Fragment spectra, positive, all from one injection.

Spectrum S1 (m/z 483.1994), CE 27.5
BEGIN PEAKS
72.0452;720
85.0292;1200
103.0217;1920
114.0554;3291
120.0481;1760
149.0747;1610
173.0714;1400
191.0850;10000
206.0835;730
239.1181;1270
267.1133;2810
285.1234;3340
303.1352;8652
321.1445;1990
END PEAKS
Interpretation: Neutral losses: C6H12O6 to 303.1352. By mass alone: 114.0554 C5H8NO2+.

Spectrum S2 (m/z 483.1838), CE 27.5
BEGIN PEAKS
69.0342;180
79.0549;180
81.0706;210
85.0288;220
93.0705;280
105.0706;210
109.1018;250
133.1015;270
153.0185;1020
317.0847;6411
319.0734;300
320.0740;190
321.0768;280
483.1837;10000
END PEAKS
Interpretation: Ion C21H32NaO11+, likely [M+Na]+ of C21H32O11; structure open.
Ranked candidates for C21H32O11 [M+Na]+: C=C(C)C1CC=C(C(=O)OC2OC(COC3OCC(O)C(O)C3O)C(O)C(O)C2O)CC1 15%; CC1(C)C2CC=C(C(=O)OC3OC(COC4OCC(O)C(O)C4O)C(O)C(O)C3O)C1C2 4%; not listed 81%

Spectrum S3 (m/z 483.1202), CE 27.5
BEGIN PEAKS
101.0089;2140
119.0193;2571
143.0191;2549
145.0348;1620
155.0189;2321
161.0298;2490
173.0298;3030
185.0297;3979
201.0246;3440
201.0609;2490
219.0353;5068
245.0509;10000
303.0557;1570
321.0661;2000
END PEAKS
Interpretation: Tentative formulas, best first: C22H24N2NaO7S+ (95% of fragment height).

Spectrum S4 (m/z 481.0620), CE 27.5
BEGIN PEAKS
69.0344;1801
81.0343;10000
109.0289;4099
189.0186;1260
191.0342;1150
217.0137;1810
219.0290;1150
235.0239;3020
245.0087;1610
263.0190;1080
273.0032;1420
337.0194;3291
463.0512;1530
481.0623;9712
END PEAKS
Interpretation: Neutral losses: H2O to 463.0512. Ion C20H17O14+, likely [M+H]+ of C20H16O14; structure open. Likely class: Tannins.

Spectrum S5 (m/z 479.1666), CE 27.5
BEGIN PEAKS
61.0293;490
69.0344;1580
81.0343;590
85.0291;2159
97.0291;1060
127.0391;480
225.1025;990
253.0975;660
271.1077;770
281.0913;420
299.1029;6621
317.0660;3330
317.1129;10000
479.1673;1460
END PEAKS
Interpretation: Neutral losses: C6H12O6 to 299.1029. Fragments: 317.1129 C16H17N2O5+, 317.0660 C16H13O7+, 299.1029 C16H15N2O4+, 97.0291 C5H5O2+, 85.0291 C4H5O2+, 69.0344 C4H5O+. Ion C22H27N2O10+, likely [M+H]+ of C22H26N2O10; structure open.

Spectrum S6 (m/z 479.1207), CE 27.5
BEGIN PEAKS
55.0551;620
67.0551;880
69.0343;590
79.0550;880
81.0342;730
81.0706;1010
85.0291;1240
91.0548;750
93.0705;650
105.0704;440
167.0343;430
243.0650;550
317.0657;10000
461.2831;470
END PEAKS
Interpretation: By mass alone: 93.0705 C7H9+, 91.0548 C7H7+.

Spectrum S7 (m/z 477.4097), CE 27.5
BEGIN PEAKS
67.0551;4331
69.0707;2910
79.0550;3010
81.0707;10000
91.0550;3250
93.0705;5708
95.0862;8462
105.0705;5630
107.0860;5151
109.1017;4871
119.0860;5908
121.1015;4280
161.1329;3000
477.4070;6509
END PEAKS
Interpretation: By mass alone: 161.1329 C12H17+, 121.1015 C9H13+, 119.0860 C9H11+, 109.1017 C8H13+, 107.0860 C8H11+, 105.0705 C8H9+, 95.0862 C7H11+, 93.0705 C7H9+.

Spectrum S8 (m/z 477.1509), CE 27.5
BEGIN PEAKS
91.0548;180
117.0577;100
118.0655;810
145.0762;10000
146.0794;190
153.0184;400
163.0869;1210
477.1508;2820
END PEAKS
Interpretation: By mass alone: 145.0762 C9H9N2+, 118.0655 C8H8N+. Tentative formulas, best first: C22H25N2O10+ (94% of fragment height); C23H29N2O5S2+ (94% of fragment height). Top candidate: [M+H]+ of C22H24N2O10.

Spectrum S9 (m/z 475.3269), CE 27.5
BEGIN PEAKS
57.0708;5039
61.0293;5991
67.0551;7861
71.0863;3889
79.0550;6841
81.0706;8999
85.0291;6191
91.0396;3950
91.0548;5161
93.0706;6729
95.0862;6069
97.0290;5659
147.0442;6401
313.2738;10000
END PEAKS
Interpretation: Neutral losses: C6H10O5 to 313.2738. Tentative composition C25H47O8+.

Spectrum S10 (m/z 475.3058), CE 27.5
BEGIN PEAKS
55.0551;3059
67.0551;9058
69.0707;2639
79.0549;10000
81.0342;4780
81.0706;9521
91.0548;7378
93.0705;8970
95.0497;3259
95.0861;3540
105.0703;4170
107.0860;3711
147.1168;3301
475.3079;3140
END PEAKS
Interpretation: Main product ions: 93.0705 C7H9+, 91.0548 C7H7+, 81.0706 C6H9+, 81.0342 C5H5O+, 79.0549 C6H7+, 67.0551 C5H7+. Tentative composition C28H43O6+.

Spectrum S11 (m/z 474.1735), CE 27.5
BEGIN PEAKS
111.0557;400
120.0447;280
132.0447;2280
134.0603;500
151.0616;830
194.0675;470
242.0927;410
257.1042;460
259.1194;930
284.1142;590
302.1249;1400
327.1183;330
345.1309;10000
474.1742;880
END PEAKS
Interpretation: Neutral losses: C5H7NO3 to 345.1309. Main product ions: 345.1309 C15H17N6O4+, 259.1194 C13H15N4O2+, 132.0447 C8H6NO+. Likely Folinic acid, Nc1nc(=O)c2c([nH]1)NCC(CNc1ccc(C(=O)NC(CCC(=O)O)C(=O)O)cc1)N2C=O (C20H23N7O7, [M+H]+).
Ranked candidates for C20H23N7O7 [M+H]+: Folinic acid, Nc1nc(=O)c2c([nH]1)NCC(CNc1ccc(C(=O)NC(CCC(=O)O)C(=O)O)cc1)N2C=O 71%; not listed 29%

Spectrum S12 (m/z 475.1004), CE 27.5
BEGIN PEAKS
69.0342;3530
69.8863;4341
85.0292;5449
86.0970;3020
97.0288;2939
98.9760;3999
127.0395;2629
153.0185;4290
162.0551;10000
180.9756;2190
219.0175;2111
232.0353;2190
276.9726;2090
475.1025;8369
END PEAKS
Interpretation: By mass alone: 127.0395 C6H7O3+, 97.0288 C5H5O2+, 86.0970 C5H12N+. Possible markers: 86.0970 (leucine or isoleucine immonium).

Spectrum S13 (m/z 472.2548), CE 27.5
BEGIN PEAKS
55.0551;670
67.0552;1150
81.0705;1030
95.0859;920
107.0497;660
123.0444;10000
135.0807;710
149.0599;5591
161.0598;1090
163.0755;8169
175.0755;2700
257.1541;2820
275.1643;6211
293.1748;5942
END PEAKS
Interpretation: Ion C23H38NO9+, likely [M+NH4]+ of C23H34O9; structure open.

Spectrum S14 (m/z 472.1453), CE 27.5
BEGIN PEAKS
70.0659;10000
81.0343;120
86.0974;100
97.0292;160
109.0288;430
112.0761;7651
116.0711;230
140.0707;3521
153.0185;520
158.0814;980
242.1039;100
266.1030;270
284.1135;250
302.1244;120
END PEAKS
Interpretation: Fragments: 158.0814 C7H12NO3+, 153.0185 C7H5O4+, 140.0707 C7H10NO2+, 112.0761 C6H10NO+, 109.0288 C6H5O2+, 70.0659 C4H8N+. Tentative composition C20H26NO12+.

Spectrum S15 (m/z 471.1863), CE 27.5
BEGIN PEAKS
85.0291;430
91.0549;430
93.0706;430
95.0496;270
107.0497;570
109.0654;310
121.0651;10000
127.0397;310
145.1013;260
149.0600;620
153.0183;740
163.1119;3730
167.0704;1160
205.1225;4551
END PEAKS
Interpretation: Peaks explained: 205.1225 C13H17O2+, 167.0704 C9H11O3+, 163.1119 C11H15O+, 121.0651 C8H9O+. Tentative composition C22H31O11+.

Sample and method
Species named by the depositors: Toxicodendron succedaneum
Mass spectrometer: Q Exactive
Dataset: Reference metabolome of Toxicodendron succedaneum, several tissues, redundant spectra removed
